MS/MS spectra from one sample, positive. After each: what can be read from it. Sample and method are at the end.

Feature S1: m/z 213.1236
strong (>30%): 70.065 [C4H8N+ (loss of C6H9NO3)] 213.122 [precursor]
medium (5-30%): 72.081 [C4H10N+ (loss of C6H7NO3)] 86.096 [C5H12N+ (loss of C5H5NO3)] 88.076 [C4H10NO+ (loss of C6H7NO2)] 116.071 [C5H10NO2+ (loss of C5H7NO)]
weak (<5%): 74.873 127.967 168.082
Which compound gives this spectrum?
Tentatively Pro-Pro, O=C(O)C1CCCN1C(=O)C1CCCN1 or a related isomer (C10H16N2O3, [M+H]+). Confidence 0.59. Retention 136 s.
Candidates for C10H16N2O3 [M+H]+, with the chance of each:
- Pro-Pro, O=C(O)C1CCCN1C(=O)C1CCCN1, p=0.59
- not listed, p=0.41

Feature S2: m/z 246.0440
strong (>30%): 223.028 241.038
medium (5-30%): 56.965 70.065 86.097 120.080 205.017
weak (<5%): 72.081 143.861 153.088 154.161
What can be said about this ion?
Fragments with one fitting formula: 120.080 C8H10N+, 70.065 C4H8N+. No formula scored well. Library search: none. Retention 159 s.

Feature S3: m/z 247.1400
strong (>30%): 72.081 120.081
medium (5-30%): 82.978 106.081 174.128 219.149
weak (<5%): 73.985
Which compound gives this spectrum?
Fragments with one fitting formula: 174.128 C12H16N+, 120.081 C8H10N+, 72.081 C4H10N+. Ranked ion formulas (unconfirmed): C9H19N4O4+, score 0.19. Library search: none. Retention 197 s.

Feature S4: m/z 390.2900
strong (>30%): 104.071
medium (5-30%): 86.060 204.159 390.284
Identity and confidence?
Fragments with one fitting formula: 104.071 C4H10NO2+, 86.060 C4H8NO+. No formula scored well. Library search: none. Retention 221 s.

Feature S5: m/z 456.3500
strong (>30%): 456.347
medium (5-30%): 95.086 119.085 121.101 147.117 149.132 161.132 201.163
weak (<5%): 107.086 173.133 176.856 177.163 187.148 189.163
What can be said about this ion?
Fragments with one fitting formula: 173.133 C13H17+, 161.132 C12H17+, 149.132 C11H17+, 147.117 C11H15+, 119.085 C9H11+, 107.086 C8H11+, 95.086 C7H11+. No formula scored well. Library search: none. Retention 297 s.

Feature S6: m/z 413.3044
strong (>30%): 157.102 [C12H13+] 395.292 413.309 [precursor]
medium (5-30%): 95.086 [C7H11+] 97.101 [C7H13+] 105.070 [C8H9+] 107.086 [C8H11+] 109.101 [C8H13+] 145.102 [C11H13+] 155.011 159.117 [C12H15+] 183.116 [C14H15+] 197.132 [C15H17+] 373.268
Identity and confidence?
The ion is C27H41O3+. Class: Steroids and steroid derivatives. Confidence 1.00. Retention 316 s.
Candidates, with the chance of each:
- Calcipotriol, C=C1C(=CC=C2CCCC3(C)C2CCC3C(C)C=CC(O)C2CC2)CC(O)CC1O as [M+H]+, p=0.30
- CC(CCC(=O)C(C)(C)O)C1CCC2C3=CC=C4CC(O)CC(O)C4(C)C3CCC21C as [M+H-H2O]+, p=0.14
- 3,7-Dioxo-5alpha-cholestan-26-oic acid, CC(CCCC(C)C1CCC2C3C(=O)CC4CC(=O)CCC4(C)C3CCC12C)C(=O)O as [M+H-H2O]+, p=0.04
- not listed, p=0.52

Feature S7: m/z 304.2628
strong (>30%): 262.253 [C18H32N+ (loss of C2H2O)] 304.262 [precursor]
medium (5-30%): 81.070 [C6H9+] 88.981 91.054 [C7H7+] 116.134 139.853 196.080 234.290 256.892 263.258
What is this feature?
Tentative composition C20H34NO+. A better scan would help confirm this. Confidence 0.77. Retention 391 s.
Candidates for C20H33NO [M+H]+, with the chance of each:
- N-methyl-N-(11-phenylundecyl)acetamide, CC(=O)N(C)CCCCCCCCCCCc1ccccc1, p=0.24
- N-(12-phenyldodecyl)acetamide, CC(=O)NCCCCCCCCCCCCc1ccccc1, p=0.12
- not listed, p=0.64

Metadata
Species: Rattus
Acquired on: Q Exactive
Study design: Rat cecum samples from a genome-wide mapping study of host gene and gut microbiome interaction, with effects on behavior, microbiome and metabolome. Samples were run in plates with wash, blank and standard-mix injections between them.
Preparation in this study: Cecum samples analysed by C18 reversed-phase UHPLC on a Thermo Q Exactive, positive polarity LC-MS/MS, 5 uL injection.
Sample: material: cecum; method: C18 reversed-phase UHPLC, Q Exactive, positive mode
Study: SEED - Rat Cecum
Tags: SEED, CMI, rat, cecum
Repository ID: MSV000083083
